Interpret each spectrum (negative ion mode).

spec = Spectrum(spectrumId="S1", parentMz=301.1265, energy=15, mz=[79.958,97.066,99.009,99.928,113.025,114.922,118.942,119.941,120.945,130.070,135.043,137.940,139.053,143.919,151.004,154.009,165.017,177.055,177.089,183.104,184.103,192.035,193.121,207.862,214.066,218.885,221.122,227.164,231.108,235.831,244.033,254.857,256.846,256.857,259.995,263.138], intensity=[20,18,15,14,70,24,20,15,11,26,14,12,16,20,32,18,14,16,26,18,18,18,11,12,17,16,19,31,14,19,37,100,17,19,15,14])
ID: No confident match or formula. tR 305 s.

spec = Spectrum(spectrumId="S2", parentMz=321.0408, energy=15, mz=[91.056,93.035,119.050,120.053,121.029,122.032,135.045,136.048,147.045,200.987,241.085,242.089,254.854,321.041], intensity=[5,9,59,4,100,8,32,3,4,3,43,7,3,73], label=["C7H7-","C6H5O-","C8H7O-","","C7H5O2-","","C8H7O2-","","C9H7O2-","","C15H13O3- (SO3 lost)","","","C15H13O6S- precursor"])
ID: [M-H]- of C15H14O6S; a weak lead is O=S(=O)(O)Oc1ccc(C2COc3cc(O)ccc3C2)cc1 or something close to it. tR 308 s.
Chance of each structure for C15H14O6S [M-H]-: 0.29 O=S(=O)(O)Oc1ccc(C2COc3cc(O)ccc3C2)cc1; 0.03 O=S(=O)(O)Oc1ccc(C2CCc3ccc(O)cc3O2)cc1 (in silico); 0.68 not listed

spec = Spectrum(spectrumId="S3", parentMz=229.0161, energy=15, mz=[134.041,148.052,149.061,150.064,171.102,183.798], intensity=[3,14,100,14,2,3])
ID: Ranked ion formulas (unconfirmed): C9H9O5S- 0.49. Precursor loses SO3 to 149.061. tR 313 s.

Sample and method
Mass spectrometer: Waters SYNAPT G2-S
